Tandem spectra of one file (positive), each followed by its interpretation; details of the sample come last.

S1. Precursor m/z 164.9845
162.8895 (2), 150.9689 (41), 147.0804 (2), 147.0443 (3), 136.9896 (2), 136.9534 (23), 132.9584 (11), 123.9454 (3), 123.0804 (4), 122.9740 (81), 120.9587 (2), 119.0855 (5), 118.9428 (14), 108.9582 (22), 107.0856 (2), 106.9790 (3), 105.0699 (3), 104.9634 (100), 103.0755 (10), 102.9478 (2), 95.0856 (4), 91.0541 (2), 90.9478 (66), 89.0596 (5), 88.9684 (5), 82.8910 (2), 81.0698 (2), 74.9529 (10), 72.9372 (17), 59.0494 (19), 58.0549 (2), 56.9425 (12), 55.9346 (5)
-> Probably not a sample metabolite as such: iron adduct ion, FeC3H9O4+. Confidence 0.97. RT 10.7 min.

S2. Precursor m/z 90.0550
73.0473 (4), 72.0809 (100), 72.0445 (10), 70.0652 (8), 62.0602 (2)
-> The ion is C3H8NO2+. RT 10.7 min.

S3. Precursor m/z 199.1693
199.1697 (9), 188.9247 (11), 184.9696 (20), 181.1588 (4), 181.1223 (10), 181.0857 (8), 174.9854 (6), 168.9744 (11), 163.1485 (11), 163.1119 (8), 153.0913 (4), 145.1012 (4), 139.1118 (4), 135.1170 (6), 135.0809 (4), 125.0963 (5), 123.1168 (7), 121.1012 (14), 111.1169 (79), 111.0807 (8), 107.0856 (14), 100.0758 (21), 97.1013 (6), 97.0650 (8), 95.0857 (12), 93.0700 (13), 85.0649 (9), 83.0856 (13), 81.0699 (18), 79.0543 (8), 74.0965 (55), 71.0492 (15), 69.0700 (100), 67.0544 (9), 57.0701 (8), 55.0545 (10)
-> Likely formula C12H22O2 ([M+H]+, ion C12H23O2+). Confidence 0.85. RT 10.7 min.
Assigned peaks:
- 55.0545 C4H7+
- 57.0701 C4H9+
- 67.0544 C5H7+
- 69.0700 C5H9+
- 71.0492 C4H7O+
- 79.0543 C6H7+
- 81.0699 C6H9+
- 83.0856 C6H11+
- 85.0649 C5H9O+
- 93.0700 C7H9+
- 95.0857 C7H11+
- 97.0650 C6H9O+
- 97.1013 C7H13+
- 107.0856 C8H11+
- 111.0807 C7H11O+
- 111.1169 C8H15+
- 121.1012 C9H13+
- 123.1168 C9H15+
- 125.0963 C8H13O+
- 135.1170 C10H15+
- 163.1485 C12H19+
- 181.1588 C12H21O+
- 199.1697 precursor

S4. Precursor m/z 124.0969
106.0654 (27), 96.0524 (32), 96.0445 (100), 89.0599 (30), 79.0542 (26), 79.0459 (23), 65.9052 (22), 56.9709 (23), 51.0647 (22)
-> Ion formula probably C4H14NO3+. A better scan would help confirm this. RT 10.7 min.

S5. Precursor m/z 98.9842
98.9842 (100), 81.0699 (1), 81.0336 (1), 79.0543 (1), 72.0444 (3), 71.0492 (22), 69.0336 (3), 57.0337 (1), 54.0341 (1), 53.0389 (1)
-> No confident formula. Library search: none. RT 10.7 min.

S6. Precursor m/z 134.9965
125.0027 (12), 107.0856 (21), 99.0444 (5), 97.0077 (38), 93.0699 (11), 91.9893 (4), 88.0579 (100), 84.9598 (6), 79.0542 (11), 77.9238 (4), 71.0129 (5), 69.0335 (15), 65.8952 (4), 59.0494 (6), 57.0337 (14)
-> No confident formula. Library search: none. RT 10.7 min.

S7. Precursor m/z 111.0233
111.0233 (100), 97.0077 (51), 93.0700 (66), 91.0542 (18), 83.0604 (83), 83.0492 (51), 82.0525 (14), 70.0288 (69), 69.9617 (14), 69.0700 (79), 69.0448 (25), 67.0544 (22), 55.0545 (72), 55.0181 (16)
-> Ion formula probably C9H3+. May be an in-source fragment. RT 10.7 min.

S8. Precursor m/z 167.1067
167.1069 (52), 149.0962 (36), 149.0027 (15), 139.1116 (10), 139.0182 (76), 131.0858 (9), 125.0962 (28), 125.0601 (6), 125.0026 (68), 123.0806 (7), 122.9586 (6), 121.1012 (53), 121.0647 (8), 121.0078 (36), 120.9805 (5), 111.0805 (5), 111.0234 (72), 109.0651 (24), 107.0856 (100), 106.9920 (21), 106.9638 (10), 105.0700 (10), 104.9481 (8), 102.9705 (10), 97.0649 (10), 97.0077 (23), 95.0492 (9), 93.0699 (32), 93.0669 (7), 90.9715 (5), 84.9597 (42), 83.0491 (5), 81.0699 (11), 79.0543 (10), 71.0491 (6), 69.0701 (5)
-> The ion is C10H15O2+. RT 10.7 min.

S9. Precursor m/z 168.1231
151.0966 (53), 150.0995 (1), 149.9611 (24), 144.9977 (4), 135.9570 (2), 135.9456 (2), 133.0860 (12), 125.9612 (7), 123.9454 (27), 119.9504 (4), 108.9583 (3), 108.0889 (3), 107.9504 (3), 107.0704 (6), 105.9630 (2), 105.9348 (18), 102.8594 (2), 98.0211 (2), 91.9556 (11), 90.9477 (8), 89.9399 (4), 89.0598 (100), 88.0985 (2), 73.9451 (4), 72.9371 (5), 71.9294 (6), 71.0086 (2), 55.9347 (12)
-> [M+NH4]+ of C6H14O4; a weak lead is Triethylene glycol, OCCOCCOCCO or something close to it. Likely class: Organooxygen compounds. Confidence 0.53. RT 10.7 min.
Possible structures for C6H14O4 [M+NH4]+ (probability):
- Triethylene glycol, OCCOCCOCCO, p=0.48
- not listed, p=0.52
Assigned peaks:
- 89.0598 C4H9O2+
- 107.0704 C4H11O3+
- 133.0860 C6H13O3+
- 151.0966 C6H15O4+

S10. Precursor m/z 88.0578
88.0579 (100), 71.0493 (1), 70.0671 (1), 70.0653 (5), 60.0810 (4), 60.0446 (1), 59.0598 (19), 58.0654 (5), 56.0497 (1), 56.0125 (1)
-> No confident formula. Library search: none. RT 10.7 min.

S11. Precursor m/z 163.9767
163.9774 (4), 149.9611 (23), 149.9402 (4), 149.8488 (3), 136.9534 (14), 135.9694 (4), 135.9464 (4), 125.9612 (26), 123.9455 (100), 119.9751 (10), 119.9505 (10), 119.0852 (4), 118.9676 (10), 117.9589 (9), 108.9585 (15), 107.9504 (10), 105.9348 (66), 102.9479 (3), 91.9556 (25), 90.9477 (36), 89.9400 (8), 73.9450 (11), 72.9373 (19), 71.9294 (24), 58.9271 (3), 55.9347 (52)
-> Reads as inorganic or metal-containing ion. Confidence 0.80. RT 10.7 min.

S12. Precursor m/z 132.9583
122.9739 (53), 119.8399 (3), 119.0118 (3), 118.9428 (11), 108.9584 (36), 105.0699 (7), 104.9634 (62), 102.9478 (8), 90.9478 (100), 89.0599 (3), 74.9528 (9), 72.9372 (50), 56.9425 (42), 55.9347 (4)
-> Reads as inorganic or metal-containing ion. Confidence 0.80. RT 10.7 min.

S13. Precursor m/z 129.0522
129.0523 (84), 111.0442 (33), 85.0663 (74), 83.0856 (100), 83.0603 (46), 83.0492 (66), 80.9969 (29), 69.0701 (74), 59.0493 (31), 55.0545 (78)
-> Ion formula probably C4H10NaO3+. RT 10.7 min.

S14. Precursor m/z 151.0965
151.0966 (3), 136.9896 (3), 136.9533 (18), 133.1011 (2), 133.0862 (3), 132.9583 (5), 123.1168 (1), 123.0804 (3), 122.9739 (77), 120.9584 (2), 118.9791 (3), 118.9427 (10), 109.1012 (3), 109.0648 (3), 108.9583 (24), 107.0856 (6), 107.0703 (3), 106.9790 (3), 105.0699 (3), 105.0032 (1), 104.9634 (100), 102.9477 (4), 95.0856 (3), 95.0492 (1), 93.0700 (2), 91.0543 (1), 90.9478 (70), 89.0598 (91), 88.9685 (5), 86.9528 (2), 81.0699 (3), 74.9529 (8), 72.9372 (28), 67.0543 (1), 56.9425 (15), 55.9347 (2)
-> Likely formula C6H14O4 ([M+H]+, ion C6H15O4+). Some main peaks are unassigned, so the spectrum may be mixed. RT 10.7 min.

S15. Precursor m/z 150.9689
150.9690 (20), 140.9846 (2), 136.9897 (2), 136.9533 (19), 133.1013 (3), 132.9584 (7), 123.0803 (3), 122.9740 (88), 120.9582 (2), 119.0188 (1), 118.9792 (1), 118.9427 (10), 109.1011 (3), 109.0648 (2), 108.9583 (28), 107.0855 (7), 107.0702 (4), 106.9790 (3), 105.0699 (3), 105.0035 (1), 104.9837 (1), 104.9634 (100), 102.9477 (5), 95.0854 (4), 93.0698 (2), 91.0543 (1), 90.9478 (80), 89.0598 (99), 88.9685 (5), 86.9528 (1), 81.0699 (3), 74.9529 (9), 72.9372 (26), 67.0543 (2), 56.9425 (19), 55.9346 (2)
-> Probably not a sample metabolite as such: iron adduct ion, FeC2H7O4+. Confidence 0.96. RT 10.8 min.

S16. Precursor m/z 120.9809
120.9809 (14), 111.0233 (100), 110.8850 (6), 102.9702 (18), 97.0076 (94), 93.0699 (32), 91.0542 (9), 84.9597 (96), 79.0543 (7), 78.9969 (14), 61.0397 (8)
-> Mass differences fit H2O to 102.9702, 2 H2O to 84.9597. No confident formula. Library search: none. RT 10.8 min.

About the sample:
Mass spectrometer: Q Exactive HF
This injection: run type: pooled QC; method: reverse phase, positive mode, data dependent acquisition, Q Exactive HF
Study: Komagataella phaffii metabolites RP MeOH
MassIVE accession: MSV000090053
